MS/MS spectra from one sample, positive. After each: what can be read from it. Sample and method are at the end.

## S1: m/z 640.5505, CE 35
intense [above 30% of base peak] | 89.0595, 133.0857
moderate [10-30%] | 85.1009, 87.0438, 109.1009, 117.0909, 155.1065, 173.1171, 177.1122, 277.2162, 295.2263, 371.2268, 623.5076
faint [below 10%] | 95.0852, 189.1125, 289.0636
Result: Small ions: 173.1171 C9H17O3+, 155.1065 C9H15O2+, 117.0909 C6H13O2+, 109.1009 C8H13+, 95.0852 C7H11+, 89.0595 C4H9O2+, 87.0438 C4H7O2+, 85.1009 C6H13+. Observed at 309 s.

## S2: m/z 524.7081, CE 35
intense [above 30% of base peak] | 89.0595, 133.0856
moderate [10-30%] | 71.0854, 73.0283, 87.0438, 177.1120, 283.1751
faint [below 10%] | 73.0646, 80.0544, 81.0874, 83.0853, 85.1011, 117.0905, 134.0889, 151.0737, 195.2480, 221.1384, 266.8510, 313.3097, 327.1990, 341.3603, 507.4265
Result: Small ions: 89.0595 C4H9O2+, 87.0438 C4H7O2+, 85.1011 C6H13+, 83.0853 C6H11+, 73.0646 C4H9O+, 73.0283 C3H5O2+, 71.0854 C5H11+. The spectrum may be mixed. Observed at 303 s.

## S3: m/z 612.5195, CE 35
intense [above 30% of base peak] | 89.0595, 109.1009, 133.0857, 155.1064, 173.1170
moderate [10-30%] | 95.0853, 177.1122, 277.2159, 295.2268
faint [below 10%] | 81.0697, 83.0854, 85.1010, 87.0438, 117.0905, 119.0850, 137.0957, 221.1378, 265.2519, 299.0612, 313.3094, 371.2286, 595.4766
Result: Ion C36H70NO6+, likely [M+NH4]+ of C36H66O6; structure open. This scan alone may not settle the call. The spectrum may be mixed. Observed at 308 s.
Peak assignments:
  81.0697 = C6H9+
  83.0854 = C6H11+
  85.1010 = C6H13+
  87.0438 = C4H7O2+
  95.0853 = C7H11+
  109.1009 = C8H13+
  117.0905 = C6H13O2+
  119.0850 = C9H11+
  137.0957 = C9H13O+
  155.1064 = C9H15O2+
  173.1170 = C9H17O3+
  265.2519 = C18H33O+
  277.2159 = C18H29O2+
  295.2268 = C18H31O3+
  313.3094 = C20H41O2+

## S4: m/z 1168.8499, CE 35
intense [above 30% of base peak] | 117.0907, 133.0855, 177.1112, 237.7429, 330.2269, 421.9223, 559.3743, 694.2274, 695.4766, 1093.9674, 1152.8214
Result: Best ion formula, uncertain: C58H122NO21+. Observed at 302 s.
Peak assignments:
  117.0907 = C6H13O2+
  330.2269 = C17H32NO5+
  1152.8214 = C57H118NO21+ loss of CH4

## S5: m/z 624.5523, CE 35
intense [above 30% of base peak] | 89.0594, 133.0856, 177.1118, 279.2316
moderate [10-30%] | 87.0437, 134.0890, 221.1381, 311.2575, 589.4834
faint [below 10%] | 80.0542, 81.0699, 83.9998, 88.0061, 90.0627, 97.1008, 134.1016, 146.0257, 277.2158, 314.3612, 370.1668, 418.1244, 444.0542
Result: Small ions: 97.1008 C7H13+, 89.0594 C4H9O2+, 87.0437 C4H7O2+, 81.0699 C6H9+. The spectrum may be mixed. Observed at 305 s.

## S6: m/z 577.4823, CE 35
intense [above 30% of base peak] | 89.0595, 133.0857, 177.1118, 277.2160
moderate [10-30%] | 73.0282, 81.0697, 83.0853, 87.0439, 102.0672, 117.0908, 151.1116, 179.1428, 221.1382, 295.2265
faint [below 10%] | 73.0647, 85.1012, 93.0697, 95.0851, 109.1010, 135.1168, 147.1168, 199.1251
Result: Best ion formula, uncertain: C36H65O5+. Another ion of the same compound would help confirm this. The spectrum may be mixed. Observed at 308 s.
Peak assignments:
  73.0282 = C3H5O2+
  73.0647 = C4H9O+
  81.0697 = C6H9+
  83.0853 = C6H11+
  85.1012 = C6H13+
  87.0439 = C4H7O2+
  93.0697 = C7H9+
  95.0851 = C7H11+
  109.1010 = C8H13+
  117.0908 = C6H13O2+
  135.1168 = C10H15+
  147.1168 = C11H15+
  151.1116 = C10H15O+
  179.1428 = C12H19O+
  277.2160 = C18H29O2+
  295.2265 = C18H31O3+

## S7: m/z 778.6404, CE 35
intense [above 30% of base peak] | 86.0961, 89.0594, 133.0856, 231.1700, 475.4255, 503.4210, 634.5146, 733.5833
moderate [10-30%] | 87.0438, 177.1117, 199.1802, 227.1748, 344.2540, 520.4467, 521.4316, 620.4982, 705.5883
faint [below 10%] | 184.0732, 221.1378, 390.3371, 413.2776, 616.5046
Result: Mass differences fit C2H7N to 733.5833. Small ions: 89.0594 C4H9O2+, 87.0438 C4H7O2+, 86.0961 C5H12N+. The spectrum may be mixed. Observed at 308 s.

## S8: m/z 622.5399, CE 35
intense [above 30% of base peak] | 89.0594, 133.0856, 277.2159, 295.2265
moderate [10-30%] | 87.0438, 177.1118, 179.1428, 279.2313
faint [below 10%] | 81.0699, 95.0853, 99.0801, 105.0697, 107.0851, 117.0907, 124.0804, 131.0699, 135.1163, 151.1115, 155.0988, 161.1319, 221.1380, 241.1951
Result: Small ions: 161.1319 C12H17+, 151.1115 C10H15O+, 135.1163 C10H15+, 117.0907 C6H13O2+, 99.0801 C6H11O+, 95.0853 C7H11+, 89.0594 C4H9O2+, 87.0438 C4H7O2+, 81.0699 C6H9+. The spectrum may be mixed. Observed at 308 s.

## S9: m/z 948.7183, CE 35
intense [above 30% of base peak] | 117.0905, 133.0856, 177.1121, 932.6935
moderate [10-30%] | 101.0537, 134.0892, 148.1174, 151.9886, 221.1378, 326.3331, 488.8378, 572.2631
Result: Small ions: 117.0905 C6H13O2+. Observed at 307 s.

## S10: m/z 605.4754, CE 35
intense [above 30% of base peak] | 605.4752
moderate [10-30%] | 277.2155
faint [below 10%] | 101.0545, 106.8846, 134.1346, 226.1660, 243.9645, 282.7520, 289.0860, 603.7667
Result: Best ion formula, uncertain: C37H65O6+. This scan alone may not settle the call. Observed at 306 s.

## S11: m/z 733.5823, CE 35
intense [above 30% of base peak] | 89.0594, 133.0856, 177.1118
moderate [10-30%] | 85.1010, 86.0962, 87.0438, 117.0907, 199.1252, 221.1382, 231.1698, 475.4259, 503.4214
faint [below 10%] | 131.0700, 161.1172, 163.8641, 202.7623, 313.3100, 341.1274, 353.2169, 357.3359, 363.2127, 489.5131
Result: Small ions: 161.1172 C8H17O3+, 131.0700 C6H11O3+, 117.0907 C6H13O2+, 89.0594 C4H9O2+, 87.0438 C4H7O2+, 86.0962 C5H12N+, 85.1010 C6H13+. The spectrum may be mixed. Observed at 308 s.

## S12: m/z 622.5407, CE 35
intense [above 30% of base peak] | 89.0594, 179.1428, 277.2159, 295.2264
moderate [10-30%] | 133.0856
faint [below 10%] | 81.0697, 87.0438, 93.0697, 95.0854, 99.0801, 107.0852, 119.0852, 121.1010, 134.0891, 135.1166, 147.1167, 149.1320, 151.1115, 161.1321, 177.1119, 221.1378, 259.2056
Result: Small ions: 161.1321 C12H17+, 149.1320 C11H17+, 135.1166 C10H15+, 89.0594 C4H9O2+, 87.0438 C4H7O2+. The spectrum may be mixed. Observed at 305 s.

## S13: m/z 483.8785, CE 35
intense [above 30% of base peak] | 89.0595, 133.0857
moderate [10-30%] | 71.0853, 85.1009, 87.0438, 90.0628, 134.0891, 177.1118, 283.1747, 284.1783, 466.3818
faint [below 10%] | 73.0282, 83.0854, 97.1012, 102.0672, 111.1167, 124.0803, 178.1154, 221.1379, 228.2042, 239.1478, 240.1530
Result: Small ions: 111.1167 C8H15+, 89.0595 C4H9O2+, 87.0438 C4H7O2+, 85.1009 C6H13+, 83.0854 C6H11+, 73.0282 C3H5O2+, 71.0853 C5H11+. The spectrum may be mixed. Observed at 310 s.

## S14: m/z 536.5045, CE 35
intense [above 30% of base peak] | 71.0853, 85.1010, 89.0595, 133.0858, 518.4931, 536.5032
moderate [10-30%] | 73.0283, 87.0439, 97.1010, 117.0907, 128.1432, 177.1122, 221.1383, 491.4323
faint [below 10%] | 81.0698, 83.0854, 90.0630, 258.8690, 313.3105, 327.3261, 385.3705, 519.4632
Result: Mass differences fit H2O to 518.4931. Small ions: 128.1432 C8H18N+, 117.0907 C6H13O2+, 97.1010 C7H13+, 89.0595 C4H9O2+, 87.0439 C4H7O2+, 85.1010 C6H13+, 83.0854 C6H11+, 81.0698 C6H9+, 73.0283 C3H5O2+, 71.0853 C5H11+. The spectrum may be mixed. Observed at 308 s.

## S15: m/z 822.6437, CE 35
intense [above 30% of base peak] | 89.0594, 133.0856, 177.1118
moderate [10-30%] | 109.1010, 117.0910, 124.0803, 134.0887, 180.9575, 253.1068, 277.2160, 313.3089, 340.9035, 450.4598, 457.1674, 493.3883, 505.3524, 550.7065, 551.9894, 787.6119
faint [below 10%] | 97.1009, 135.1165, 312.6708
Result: Small ions: 135.1165 C10H15+, 117.0910 C6H13O2+, 109.1010 C8H13+, 97.1009 C7H13+, 89.0594 C4H9O2+. The spectrum may be mixed. Observed at 306 s.

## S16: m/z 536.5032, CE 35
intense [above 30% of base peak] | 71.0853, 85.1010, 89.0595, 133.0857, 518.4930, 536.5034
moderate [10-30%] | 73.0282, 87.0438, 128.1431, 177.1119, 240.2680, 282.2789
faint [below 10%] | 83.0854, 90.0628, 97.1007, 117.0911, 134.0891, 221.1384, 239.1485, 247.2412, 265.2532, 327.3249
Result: Best ion formula, uncertain: C34H66NO3+. The call may need more than this one scan. The spectrum may be mixed. Observed at 305 s.
Peak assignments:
  71.0853 = C5H11+
  73.0282 = C3H5O2+
  83.0854 = C6H11+
  85.1010 = C6H13+
  87.0438 = C4H7O2+
  97.1007 = C7H13+
  117.0911 = C6H13O2+
  128.1431 = C8H18N+
  240.2680 = C16H34N+
  247.2412 = C18H31+
  282.2789 = C18H36NO+
  327.3249 = C21H43O2+
  518.4930 = C34H64NO2+ loss of H2O
  536.5034 = precursor

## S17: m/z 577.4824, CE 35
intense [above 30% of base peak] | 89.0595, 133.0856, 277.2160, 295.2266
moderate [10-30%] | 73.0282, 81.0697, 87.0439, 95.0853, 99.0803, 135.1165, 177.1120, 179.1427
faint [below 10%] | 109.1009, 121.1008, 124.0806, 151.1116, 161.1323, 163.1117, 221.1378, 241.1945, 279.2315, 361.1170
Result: Best ion formula, uncertain: C36H65O5+. This scan alone may not settle the call. The spectrum may be mixed. Observed at 304 s.
Peak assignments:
  73.0282 = C3H5O2+
  81.0697 = C6H9+
  87.0439 = C4H7O2+
  95.0853 = C7H11+
  99.0803 = C6H11O+
  109.1009 = C8H13+
  121.1008 = C9H13+
  135.1165 = C10H15+
  151.1116 = C10H15O+
  161.1323 = C12H17+
  163.1117 = C11H15O+
  179.1427 = C12H19O+
  241.1945 = C18H25+
  277.2160 = C18H29O2+
  279.2315 = C18H31O2+
  295.2266 = C18H31O3+

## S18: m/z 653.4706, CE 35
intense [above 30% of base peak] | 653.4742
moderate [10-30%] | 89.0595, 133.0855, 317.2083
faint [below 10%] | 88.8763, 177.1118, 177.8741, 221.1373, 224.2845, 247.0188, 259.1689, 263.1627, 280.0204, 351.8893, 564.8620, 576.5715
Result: Small ions: 89.0595 C4H9O2+. Observed at 302 s.

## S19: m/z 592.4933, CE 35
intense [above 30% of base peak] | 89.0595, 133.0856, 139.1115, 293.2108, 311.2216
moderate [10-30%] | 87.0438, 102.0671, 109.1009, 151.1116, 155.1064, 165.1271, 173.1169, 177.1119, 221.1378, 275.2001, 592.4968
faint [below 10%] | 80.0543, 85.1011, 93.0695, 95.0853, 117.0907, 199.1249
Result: Best ion formula, uncertain: C36H66NO5+. The call may need more than this one scan. The spectrum may be mixed. Observed at 310 s.
Peak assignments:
  85.1011 = C6H13+
  87.0438 = C4H7O2+
  93.0695 = C7H9+
  95.0853 = C7H11+
  109.1009 = C8H13+
  117.0907 = C6H13O2+
  139.1115 = C9H15O+
  151.1116 = C10H15O+
  155.1064 = C9H15O2+
  165.1271 = C11H17O+
  173.1169 = C9H17O3+
  275.2001 = C18H27O2+
  293.2108 = C18H29O3+
  311.2216 = C18H31O4+
  592.4968 = precursor

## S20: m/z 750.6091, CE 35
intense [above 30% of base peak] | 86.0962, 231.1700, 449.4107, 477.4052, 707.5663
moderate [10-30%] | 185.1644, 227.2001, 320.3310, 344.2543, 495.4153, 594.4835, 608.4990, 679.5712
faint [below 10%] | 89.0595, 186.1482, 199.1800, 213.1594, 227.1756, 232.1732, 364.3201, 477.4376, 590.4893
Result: Small ions: 89.0595 C4H9O2+, 86.0962 C5H12N+. Observed at 310 s.

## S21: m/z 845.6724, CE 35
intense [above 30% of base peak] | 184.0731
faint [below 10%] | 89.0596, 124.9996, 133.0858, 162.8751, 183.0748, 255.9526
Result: Ion C47H94N2O8P+, likely [M+NH4]+ of C47H90NO8P; structure open. The spectrum may be mixed. Observed at 306 s.
Peak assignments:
  124.9996 = C2H6O4P+
  184.0731 = C5H15NO4P+

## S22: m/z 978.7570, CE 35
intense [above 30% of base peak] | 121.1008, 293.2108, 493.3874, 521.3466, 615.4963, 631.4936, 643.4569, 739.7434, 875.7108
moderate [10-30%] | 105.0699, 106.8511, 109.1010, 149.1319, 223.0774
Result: Small ions: 149.1319 C11H17+, 121.1008 C9H13+, 109.1010 C8H13+, 105.0699 C8H9+. Observed at 306 s.

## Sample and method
MS platform: Obitrap ID-X Tribrid
Method: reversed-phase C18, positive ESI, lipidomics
Run type: pooled QC
Run details: material: Bone
Dataset: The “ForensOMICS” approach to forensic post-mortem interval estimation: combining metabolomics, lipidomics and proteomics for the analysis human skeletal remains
